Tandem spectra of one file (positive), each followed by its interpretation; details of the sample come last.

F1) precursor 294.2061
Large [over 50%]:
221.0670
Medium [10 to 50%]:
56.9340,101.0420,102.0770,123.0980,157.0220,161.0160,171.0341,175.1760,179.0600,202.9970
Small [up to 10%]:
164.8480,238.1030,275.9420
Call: Ion formula probably C17H28NO3+. Some main peaks are unassigned, so the spectrum may be mixed. It comes off at 47.9 min.

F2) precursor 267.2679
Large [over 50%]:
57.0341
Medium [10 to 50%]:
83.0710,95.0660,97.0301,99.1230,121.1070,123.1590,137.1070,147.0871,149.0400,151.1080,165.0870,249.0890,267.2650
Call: Ion formula probably C18H35O+. Some main peaks are unassigned, so the spectrum may be mixed. It comes off at 47.9 min.

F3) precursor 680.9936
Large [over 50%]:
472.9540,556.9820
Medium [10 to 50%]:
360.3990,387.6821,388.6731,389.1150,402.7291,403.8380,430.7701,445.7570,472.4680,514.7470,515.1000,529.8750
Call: Reads as inorganic or metal-containing ion. Confidence 0.65. It comes off at 48.0 min.

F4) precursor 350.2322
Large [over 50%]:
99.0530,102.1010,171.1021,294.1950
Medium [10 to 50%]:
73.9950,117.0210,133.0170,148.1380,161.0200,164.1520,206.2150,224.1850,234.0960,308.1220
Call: Ion formula probably C20H32NO4+. This scan alone may not settle the call. Some main peaks are unassigned, so the spectrum may be mixed. It comes off at 48.0 min.

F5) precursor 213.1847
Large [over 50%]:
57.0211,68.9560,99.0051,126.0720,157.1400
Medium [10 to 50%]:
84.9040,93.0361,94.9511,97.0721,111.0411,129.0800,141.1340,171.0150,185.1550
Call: Ion formula probably C13H25O2+. Some main peaks are unassigned, so the spectrum may be mixed. It comes off at 48.0 min.

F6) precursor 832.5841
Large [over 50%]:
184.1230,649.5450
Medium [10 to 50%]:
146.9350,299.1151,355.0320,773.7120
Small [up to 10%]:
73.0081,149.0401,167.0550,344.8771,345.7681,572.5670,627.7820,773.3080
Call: Ion formula C46H84NNaO8P+; adduct and structure open. Another ion of the same compound would help confirm this. It comes off at 47.8 min.

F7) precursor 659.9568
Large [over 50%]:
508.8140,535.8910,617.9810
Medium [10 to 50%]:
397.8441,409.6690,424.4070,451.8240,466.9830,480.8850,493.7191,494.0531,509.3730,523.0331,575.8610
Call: Reads as inorganic or metal-containing ion. Confidence 0.65. It comes off at 47.8 min.

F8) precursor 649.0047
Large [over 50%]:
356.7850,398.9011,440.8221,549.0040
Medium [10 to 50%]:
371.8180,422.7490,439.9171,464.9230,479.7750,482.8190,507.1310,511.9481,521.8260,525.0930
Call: Reads as inorganic or metal-containing ion. Confidence 0.65. It comes off at 47.8 min.

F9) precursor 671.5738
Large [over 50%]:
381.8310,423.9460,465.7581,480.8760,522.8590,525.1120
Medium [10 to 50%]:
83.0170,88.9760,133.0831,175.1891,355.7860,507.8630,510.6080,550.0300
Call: Ion formula probably C45H76NaO2+. Another ion of the same compound would help confirm this. Some main peaks are unassigned, so the spectrum may be mixed. It comes off at 48.0 min.

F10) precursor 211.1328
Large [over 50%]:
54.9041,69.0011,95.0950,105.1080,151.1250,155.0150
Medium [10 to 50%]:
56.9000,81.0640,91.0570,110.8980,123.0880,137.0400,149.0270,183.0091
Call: Ion formula probably C12H19O3+. Some main peaks are unassigned, so the spectrum may be mixed. It comes off at 47.9 min.

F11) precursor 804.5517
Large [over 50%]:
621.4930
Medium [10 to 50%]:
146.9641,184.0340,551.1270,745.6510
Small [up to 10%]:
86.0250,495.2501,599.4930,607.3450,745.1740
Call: Ion formula probably C44H80NNaO8P+. It comes off at 47.9 min.

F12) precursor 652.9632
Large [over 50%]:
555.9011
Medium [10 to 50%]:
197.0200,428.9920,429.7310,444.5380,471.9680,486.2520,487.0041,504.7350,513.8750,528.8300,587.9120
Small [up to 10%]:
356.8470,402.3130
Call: Reads as inorganic or metal-containing ion. Confidence 0.65. It comes off at 48.0 min.

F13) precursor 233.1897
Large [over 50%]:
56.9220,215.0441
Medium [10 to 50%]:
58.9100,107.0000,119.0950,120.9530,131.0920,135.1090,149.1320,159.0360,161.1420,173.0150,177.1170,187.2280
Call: Formula: undetermined. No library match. It comes off at 48.0 min.

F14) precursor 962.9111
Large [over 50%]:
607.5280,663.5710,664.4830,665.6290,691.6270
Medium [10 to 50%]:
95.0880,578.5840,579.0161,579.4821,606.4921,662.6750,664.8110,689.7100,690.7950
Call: Ion formula C61H120NO6+; adduct and structure open. It comes off at 47.8 min.

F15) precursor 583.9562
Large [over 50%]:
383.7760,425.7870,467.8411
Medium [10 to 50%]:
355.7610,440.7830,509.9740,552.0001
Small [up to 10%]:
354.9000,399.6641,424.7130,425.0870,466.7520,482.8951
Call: Reads as inorganic or metal-containing ion. Confidence 0.65. It comes off at 48.0 min.

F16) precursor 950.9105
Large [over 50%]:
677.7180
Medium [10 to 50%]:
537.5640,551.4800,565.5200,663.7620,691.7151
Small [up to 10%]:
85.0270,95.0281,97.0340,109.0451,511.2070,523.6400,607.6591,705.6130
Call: Ion formula C60H120NO6+; adduct and structure open. It comes off at 48.0 min.

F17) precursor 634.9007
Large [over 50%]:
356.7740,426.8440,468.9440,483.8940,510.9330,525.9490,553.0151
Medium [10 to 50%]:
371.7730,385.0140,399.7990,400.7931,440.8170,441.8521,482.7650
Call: Reads as inorganic or metal-containing ion. Confidence 0.65. It comes off at 48.0 min.

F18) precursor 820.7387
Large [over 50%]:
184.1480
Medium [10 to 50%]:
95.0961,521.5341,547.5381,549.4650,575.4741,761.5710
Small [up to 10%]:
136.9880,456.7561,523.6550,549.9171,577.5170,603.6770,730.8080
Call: Ion formula probably C51H98NO6+. Some main peaks are unassigned, so the spectrum may be mixed. It comes off at 48.0 min.

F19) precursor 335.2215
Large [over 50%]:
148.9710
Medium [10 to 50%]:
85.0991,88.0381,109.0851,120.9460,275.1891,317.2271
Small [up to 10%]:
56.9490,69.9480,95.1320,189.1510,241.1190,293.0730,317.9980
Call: Ion formula probably C20H31O4+. This scan alone may not settle the call. It comes off at 48.0 min.

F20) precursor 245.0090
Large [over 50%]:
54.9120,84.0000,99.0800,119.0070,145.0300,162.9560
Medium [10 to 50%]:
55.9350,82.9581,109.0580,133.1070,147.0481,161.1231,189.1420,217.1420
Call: Formula: undetermined. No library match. It comes off at 48.0 min.

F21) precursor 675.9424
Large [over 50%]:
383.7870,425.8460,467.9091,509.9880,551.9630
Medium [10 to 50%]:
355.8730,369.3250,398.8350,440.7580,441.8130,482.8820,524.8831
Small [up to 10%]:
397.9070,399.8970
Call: Reads as inorganic or metal-containing ion. Confidence 0.65. It comes off at 48.0 min.

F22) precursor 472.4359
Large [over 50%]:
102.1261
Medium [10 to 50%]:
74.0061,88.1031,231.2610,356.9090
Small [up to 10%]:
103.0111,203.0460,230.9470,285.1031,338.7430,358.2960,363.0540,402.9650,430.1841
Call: Ion formula probably C28H58NO4+. Some main peaks are unassigned, so the spectrum may be mixed. It comes off at 48.0 min.

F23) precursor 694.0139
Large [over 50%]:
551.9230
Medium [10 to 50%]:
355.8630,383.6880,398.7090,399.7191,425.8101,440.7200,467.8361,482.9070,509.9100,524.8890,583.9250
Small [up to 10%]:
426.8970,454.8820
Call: Reads as inorganic or metal-containing ion. Confidence 0.65. It comes off at 48.0 min.

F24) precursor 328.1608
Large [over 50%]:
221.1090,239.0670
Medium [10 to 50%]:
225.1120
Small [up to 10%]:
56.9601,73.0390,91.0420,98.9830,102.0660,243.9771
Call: Formula: undetermined. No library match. It comes off at 47.9 min.

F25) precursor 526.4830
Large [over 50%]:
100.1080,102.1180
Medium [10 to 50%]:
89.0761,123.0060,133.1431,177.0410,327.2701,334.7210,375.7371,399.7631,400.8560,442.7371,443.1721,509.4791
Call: Ion formula probably C32H64NO4+. Some main peaks are unassigned, so the spectrum may be mixed. It comes off at 48.0 min.

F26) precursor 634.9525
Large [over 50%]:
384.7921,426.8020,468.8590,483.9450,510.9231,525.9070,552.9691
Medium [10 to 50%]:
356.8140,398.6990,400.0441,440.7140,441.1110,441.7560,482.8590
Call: Reads as inorganic or metal-containing ion. Confidence 0.65. It comes off at 48.0 min.

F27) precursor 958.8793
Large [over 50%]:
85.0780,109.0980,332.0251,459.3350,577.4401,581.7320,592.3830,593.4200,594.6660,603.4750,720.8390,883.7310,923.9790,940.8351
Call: Ion formula probably C61H116NO6+. Some main peaks are unassigned, so the spectrum may be mixed. It comes off at 48.0 min.

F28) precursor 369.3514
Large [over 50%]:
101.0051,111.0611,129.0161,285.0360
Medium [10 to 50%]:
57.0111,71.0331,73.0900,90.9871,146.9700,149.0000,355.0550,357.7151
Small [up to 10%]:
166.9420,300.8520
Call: Ion formula probably C27H45+. Possibly formed in the source. Some main peaks are unassigned, so the spectrum may be mixed. It comes off at 47.9 min.

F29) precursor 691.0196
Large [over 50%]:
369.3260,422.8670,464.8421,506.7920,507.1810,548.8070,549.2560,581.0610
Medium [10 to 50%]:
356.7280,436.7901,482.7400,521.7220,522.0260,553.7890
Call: Reads as inorganic or metal-containing ion. Confidence 0.65. It comes off at 48.0 min.

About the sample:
Species: Homo sapiens
MS platform: Orbitrap Eclipse
Material: plasma (NIST SRM 1950 reference material)
Method: MS/MS in quadrupole linear ion trap
Data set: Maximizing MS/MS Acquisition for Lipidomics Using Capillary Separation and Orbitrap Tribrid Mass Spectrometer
